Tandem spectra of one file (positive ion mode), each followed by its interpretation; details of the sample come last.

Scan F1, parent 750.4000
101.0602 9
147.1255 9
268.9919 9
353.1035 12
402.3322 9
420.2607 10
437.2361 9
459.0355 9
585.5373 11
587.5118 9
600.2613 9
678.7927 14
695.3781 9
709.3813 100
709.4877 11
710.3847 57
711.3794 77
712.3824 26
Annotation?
By mass alone: 147.1255 C5H15N4O+. Tentative formulas, best first: C46H56NO8+ (score 0.17, explains 73%); C39H60NO13+ (score 0.12, explains 73%). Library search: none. tR 614 s.

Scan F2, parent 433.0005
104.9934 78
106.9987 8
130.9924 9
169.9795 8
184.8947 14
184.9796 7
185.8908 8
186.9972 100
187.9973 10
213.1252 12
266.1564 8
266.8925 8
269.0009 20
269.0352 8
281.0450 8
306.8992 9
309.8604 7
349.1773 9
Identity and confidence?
Likely salt cluster ion: C10H15O10Na6+. This scan alone may not settle the call. Confidence 0.79. tR 628 s.

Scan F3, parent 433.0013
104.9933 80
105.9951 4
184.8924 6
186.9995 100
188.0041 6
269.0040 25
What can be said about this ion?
Likely salt cluster ion: C10H15O10Na6+. Confidence 0.68. tR 634 s.

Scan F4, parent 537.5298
281.2967 16 C18H37N2+
282.2817 100 C18H36NO+
283.2836 20
299.3076 22 C18H39N2O+
300.3105 5
497.2789 7
What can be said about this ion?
[M+H]+ of C34H68N2O2; a weak lead is N-[2-(hexadecanoylamino)ethyl]hexadecanamide, CCCCCCCCCCCCCCCC(=O)NCCNC(=O)CCCCCCCCCCCCCCC or something close to it. Likely class: Fatty Acyls. Confidence 0.65. tR 596 s.
Ranked candidates for C34H68N2O2 [M+H]+: N-[2-(hexadecanoylamino)ethyl]hexadecanamide, CCCCCCCCCCCCCCCC(=O)NCCNC(=O)CCCCCCCCCCCCCCC: 0.65; not listed: 0.35

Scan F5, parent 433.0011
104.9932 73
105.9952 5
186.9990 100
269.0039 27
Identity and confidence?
Likely salt cluster ion: C10H15O10Na6+. Confidence 0.68. tR 635 s.

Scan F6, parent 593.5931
122.0971 17 C8H12N+
184.8896 25
186.9978 14
188.9314 10
195.1174 10
203.1338 10
267.8913 16
286.8145 11
291.2533 12
309.3279 20 C20H41N2+
310.3132 100 C20H40NO+
311.3134 22
312.3081 11
327.3372 42 C20H43N2O+
348.9057 13
366.8175 11
367.2785 11
555.3310 10
What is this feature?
Best ion formula, uncertain: C38H77N2O2+. Confidence 0.63. tR 604 s.
Ranked candidates for C38H76N2O2 [M+H]+: CCCCCCCCCCCCCCCCCC(=O)NCCNC(=O)CCCCCCCCCCCCCCCCC: 0.38; CC(C)CCCCCCCCCCCCCCC(=O)NCCNC(=O)CCCCCCCCCCCCCCC(C)C: 0.13; not listed: 0.49

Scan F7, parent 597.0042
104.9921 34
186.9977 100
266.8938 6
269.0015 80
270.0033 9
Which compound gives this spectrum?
Likely salt cluster ion: C14H21O14Na8+. This scan alone may not settle the call. Confidence 0.84. tR 636 s.

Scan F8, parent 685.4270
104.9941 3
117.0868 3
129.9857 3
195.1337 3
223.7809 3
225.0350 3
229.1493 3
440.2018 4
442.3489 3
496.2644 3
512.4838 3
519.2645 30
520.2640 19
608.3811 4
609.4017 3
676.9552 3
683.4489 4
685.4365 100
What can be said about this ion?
Best ion formula, uncertain: C42H63NaO4P+. Another ion of the same compound would help confirm this. tR 597 s.

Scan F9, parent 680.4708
269.0066 4
439.2041 22 C26H32O4P+
440.2076 12
495.2679 100 C30H40O4P+ (C12H27N lost)
496.2713 40
497.2809 5 C30H42O4P+ (C12H25N lost)
519.2708 4
551.3298 83 C34H48O4P+ (C8H19N lost)
552.3313 24
553.3369 11
607.3947 77 C38H56O4P+ (C4H11N lost)
608.3958 19
609.4037 8 C38H58O4P+ (C4H9N lost)
663.4524 60 C42H64O4P+ (NH3 lost)
664.4602 29
665.4719 6
Annotation?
[M+NH4]+ of C42H63O4P, probably Tris(2,4-di-tert-butylphenyl)phosphate, CC(C)(C)c1ccc(OP(=O)(Oc2ccc(C(C)(C)C)cc2C(C)(C)C)Oc2ccc(C(C)(C)C)cc2C(C)(C)C)c(C(C)(C)C)c1. Confidence 0.73. tR 628 s.
Ranked candidates for C42H63O4P [M+NH4]+: Tris(2,4-di-tert-butylphenyl)phosphate, CC(C)(C)c1ccc(OP(=O)(Oc2ccc(C(C)(C)C)cc2C(C)(C)C)Oc2ccc(C(C)(C)C)cc2C(C)(C)C)c(C(C)(C)C)c1: 0.73; not listed: 0.27

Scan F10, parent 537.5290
281.2953 22 C18H37N2+
282.2817 100 C18H36NO+
283.2840 38
299.3078 30 C18H39N2O+
300.3120 6
537.5293 4 C34H69N2O2+ (precursor)
Best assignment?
[M+H]+ of C34H68N2O2; a weak lead is N-[2-(hexadecanoylamino)ethyl]hexadecanamide, CCCCCCCCCCCCCCCC(=O)NCCNC(=O)CCCCCCCCCCCCCCC or something close to it. Confidence 0.65. tR 595 s.
Ranked candidates for C34H68N2O2 [M+H]+: N-[2-(hexadecanoylamino)ethyl]hexadecanamide, CCCCCCCCCCCCCCCC(=O)NCCNC(=O)CCCCCCCCCCCCCCC: 0.65; not listed: 0.35

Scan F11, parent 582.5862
175.0276 5
186.9910 7
199.1712 6 C12H23O2+
243.8850 5
268.9988 7
281.2976 16 C18H37N2+
282.2798 100 C18H36NO+
283.2822 20
284.2875 8
299.3064 38 C18H39N2O+
300.3138 8
430.4650 6
475.3251 5
535.5247 5
536.5264 7
537.5303 28 C34H69N2O2+ (C2H7N lost)
537.5975 6
538.5433 8
Best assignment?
[M+NH4]+ of C36H72N2O2; a weak lead is N-[2-(hexadecanoylamino)ethyl]octadecanamide, CCCCCCCCCCCCCCCCCC(=O)NCCNC(=O)CCCCCCCCCCCCCCC or something close to it. This scan alone may not settle the call. Confidence 0.67. tR 591 s.
Ranked candidates for C36H72N2O2 [M+NH4]+: N-[2-(hexadecanoylamino)ethyl]octadecanamide, CCCCCCCCCCCCCCCCCC(=O)NCCNC(=O)CCCCCCCCCCCCCCC: 0.67; not listed: 0.33

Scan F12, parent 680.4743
129.9875 5
184.8878 6
383.1375 5 C22H24O4P+
439.2027 28 C26H32O4P+
440.2102 9
495.2653 100 C30H40O4P+ (C12H27N lost)
496.2701 32
497.2751 12
519.2565 9
551.3292 89 C34H48O4P+ (C8H19N lost)
552.3324 42
553.3427 7 C34H50O4P+ (C8H17N lost)
555.3774 6
607.3920 65 C38H56O4P+ (C4H11N lost)
608.3950 21
609.3990 12
663.4528 42 C42H64O4P+ (NH3 lost)
664.4510 31 C41H63NO4P+ (CH4 lost)
What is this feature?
Best ion formula, uncertain: C42H67NO4P+. Confidence 0.63. tR 625 s.

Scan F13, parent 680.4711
186.9952 12
246.9530 4
269.0000 12
439.2042 25 C26H32O4P+
440.2121 12
495.2658 87 C30H40O4P+ (C12H27N lost)
496.2688 41
497.2670 7
551.3281 100 C34H48O4P+ (C8H19N lost)
552.3314 39
553.3367 10
607.3909 75 C38H56O4P+ (C4H11N lost)
608.3902 43 C37H55NO4P+ (C5H12 lost)
609.4089 12 C38H58O4P+ (C4H9N lost)
610.3914 6
663.4548 62 C42H64O4P+ (NH3 lost)
664.4528 35 C41H63NO4P+ (CH4 lost)
665.4614 10
What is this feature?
Best ion formula, uncertain: C42H67NO4P+. Confidence 0.63. tR 564 s.

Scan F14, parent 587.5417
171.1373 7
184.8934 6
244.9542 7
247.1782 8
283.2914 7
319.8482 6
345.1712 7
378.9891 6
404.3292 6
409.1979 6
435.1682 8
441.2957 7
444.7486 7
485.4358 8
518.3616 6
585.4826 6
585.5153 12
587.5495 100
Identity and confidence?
Best ion formula, uncertain: C36H72N2NaO2+. Another ion of the same compound would help confirm this. tR 589 s.

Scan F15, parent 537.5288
281.2972 15 C18H37N2+
282.2811 100 C18H36NO+
283.2840 16
299.3067 25 C18H39N2O+
497.2806 6
Identity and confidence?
[M+H]+ of C34H68N2O2; a weak lead is N-[2-(hexadecanoylamino)ethyl]hexadecanamide, CCCCCCCCCCCCCCCC(=O)NCCNC(=O)CCCCCCCCCCCCCCC or something close to it. Likely class: Fatty Acyls. Confidence 0.66. tR 598 s.
Ranked candidates for C34H68N2O2 [M+H]+: N-[2-(hexadecanoylamino)ethyl]hexadecanamide, CCCCCCCCCCCCCCCC(=O)NCCNC(=O)CCCCCCCCCCCCCCC: 0.66; not listed: 0.34

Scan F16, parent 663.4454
186.9946 19
228.9867 19
253.9857 12
254.9890 13
269.0002 20
383.1434 22 C22H24O4P+
439.2057 49 C26H32O4P+
440.2032 13
495.2685 100 C30H40O4P+ (C12H24 lost)
496.2692 55
497.2788 15 C30H42O4P+ (C12H22 lost)
551.3273 96 C34H48O4P+ (C8H16 lost)
552.3372 39
553.3356 10
607.3932 46 C38H56O4P+ (C4H8 lost)
608.3926 36
609.4077 10 C38H58O4P+ (C4H6 lost)
663.4517 17 C42H64O4P+ (precursor)
What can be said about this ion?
Tentatively Tris(2,4-di-tert-butylphenyl)phosphate, CC(C)(C)c1ccc(OP(=O)(Oc2ccc(C(C)(C)C)cc2C(C)(C)C)Oc2ccc(C(C)(C)C)cc2C(C)(C)C)c(C(C)(C)C)c1 (C42H63O4P, [M+H]+). Likely class: Organic phosphoric acids and derivatives. Confidence 0.66. tR 546 s.
Ranked candidates for C42H63O4P [M+H]+: Tris(2,4-di-tert-butylphenyl)phosphate, CC(C)(C)c1ccc(OP(=O)(Oc2ccc(C(C)(C)C)cc2C(C)(C)C)Oc2ccc(C(C)(C)C)cc2C(C)(C)C)c(C(C)(C)C)c1: 0.66; not listed: 0.34

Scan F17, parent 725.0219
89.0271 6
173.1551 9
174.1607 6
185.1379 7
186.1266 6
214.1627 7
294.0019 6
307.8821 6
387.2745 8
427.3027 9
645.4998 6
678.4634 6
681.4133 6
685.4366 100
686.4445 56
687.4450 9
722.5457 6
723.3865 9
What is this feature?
By mass alone: 174.1607 C8H20N3O+. Formula: undetermined. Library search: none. tR 622 s.

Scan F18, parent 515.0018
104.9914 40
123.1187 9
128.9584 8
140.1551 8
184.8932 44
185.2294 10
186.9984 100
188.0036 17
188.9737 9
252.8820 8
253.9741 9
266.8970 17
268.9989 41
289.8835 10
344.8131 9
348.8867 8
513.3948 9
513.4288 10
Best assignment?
By mass alone: 123.1187 C9H15+. Tentative formulas, best first: C18H25BrKN2O4S2+ (score 0.39, explains 88%). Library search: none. tR 556 s.

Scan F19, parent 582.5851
177.1092 5
199.1317 7
224.1290 6
241.1472 5
268.9951 8
271.3289 6
281.2984 34 C18H37N2+
282.2821 100 C18H36NO+
283.2824 29
298.3095 6 C19H40NO+
299.3074 55 C18H39N2O+
300.3110 17
310.3035 8
479.4084 6
519.5322 9
537.5333 26 C34H69N2O2+ (C2H7N lost)
538.5415 21
539.5508 7 C34H71N2O2+ (C2H5N lost)
Best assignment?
Best ion formula, uncertain: C36H76N3O2+. This scan alone may not settle the call. Confidence 0.67. tR 592 s.
Ranked candidates for C36H72N2O2 [M+NH4]+: N-[2-(hexadecanoylamino)ethyl]octadecanamide, CCCCCCCCCCCCCCCCCC(=O)NCCNC(=O)CCCCCCCCCCCCCCC: 0.30; not listed: 0.70

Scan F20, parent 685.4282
253.2893 27 C18H37+
440.2138 33
441.2143 34
496.2761 39
497.2790 49
519.2620 58
552.3358 70
553.3384 37
554.3455 35
608.3988 27
609.4080 100
610.4012 50
664.4645 38
665.4572 32
665.5117 49
666.4525 30
666.4913 31
683.4328 39
Identity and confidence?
[M+Na]+ of C42H63O4P, probably Tris(2,4-di-tert-butylphenyl)phosphate, CC(C)(C)c1ccc(OP(=O)(Oc2ccc(C(C)(C)C)cc2C(C)(C)C)Oc2ccc(C(C)(C)C)cc2C(C)(C)C)c(C(C)(C)C)c1. Another ion of the same compound would help confirm this. Confidence 0.71. tR 631 s.

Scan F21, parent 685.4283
440.2090 32
441.2222 29 C26H34O4P+
495.2806 28
496.2729 66
497.2771 45
498.2787 28
519.2653 48
551.3352 39
552.3360 100
553.3387 70
554.3284 28
608.3964 67
609.4053 71
665.4644 35
666.4682 32
667.4930 27
Annotation?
Best ion formula, uncertain: C42H63NaO4P+. Another ion of the same compound would help confirm this. Confidence 0.76. tR 630 s.

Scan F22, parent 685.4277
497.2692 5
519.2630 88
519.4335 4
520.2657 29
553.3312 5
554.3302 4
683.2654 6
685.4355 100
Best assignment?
Best ion formula, uncertain: C42H63NaO4P+. Another ion of the same compound would help confirm this. Confidence 0.53. tR 599 s.

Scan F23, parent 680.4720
186.9972 15
268.9960 16
439.2039 23 C26H32O4P+
440.2090 8
495.2662 100 C30H40O4P+ (C12H27N lost)
496.2711 29
497.2743 6
551.3304 80 C34H48O4P+ (C8H19N lost)
552.3286 32 C33H47NO4P+ (C9H20 lost)
553.3317 5
607.3918 61 C38H56O4P+ (C4H11N lost)
608.3929 23
609.3981 6
663.4551 45 C42H64O4P+ (NH3 lost)
664.4526 28 C41H63NO4P+ (CH4 lost)
What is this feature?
Best ion formula, uncertain: C42H67NO4P+. Confidence 0.86. tR 565 s.

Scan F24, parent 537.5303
104.9926 12
119.1138 9
129.9879 9
144.9843 9
152.1363 9
173.9475 10
177.1118 9
184.8844 22
186.9919 12
228.7911 10
266.9454 11
281.3013 32
282.2815 100 C18H36NO+
283.2750 30 C17H35N2O+
293.9903 9
299.3044 30 C18H39N2O+
371.1723 12
490.3285 9
Identity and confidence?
Best ion formula, uncertain: C34H69N2O2+. Confidence 0.67. tR 587 s.
Ranked candidates for C34H68N2O2 [M+H]+: N-[2-(hexadecanoylamino)ethyl]hexadecanamide, CCCCCCCCCCCCCCCC(=O)NCCNC(=O)CCCCCCCCCCCCCCC: 0.38; 2-hexyl-N-[2-(2-hexyldecanoylamino)ethyl]decanamide, CCCCCCCCC(CCCCCC)C(=O)NCCNC(=O)C(CCCCCC)CCCCCCCC: 0.04; not listed: 0.58

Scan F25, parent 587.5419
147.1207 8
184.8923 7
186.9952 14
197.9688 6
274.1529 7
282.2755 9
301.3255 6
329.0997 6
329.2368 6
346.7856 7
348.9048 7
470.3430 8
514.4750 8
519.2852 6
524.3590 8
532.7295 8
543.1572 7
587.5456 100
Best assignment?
Best ion formula, uncertain: C36H72N2NaO2+. Another ion of the same compound would help confirm this. tR 588 s.

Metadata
MS platform: impact
Preparation in this study: Sea surface water extracted on C18 or carbon solid phase; aerosol collected as sea spray; injections of 5-20 uL; reversed-phase LC on Bruker maXis Impact QTOF.
Material: sea surface water
Method: injection 20 uL
Extract: carbon solid-phase filter
Project: CAICE CARB C18 Aerosol Headspace Samples Maxis Impact LCMS Runs
MassIVE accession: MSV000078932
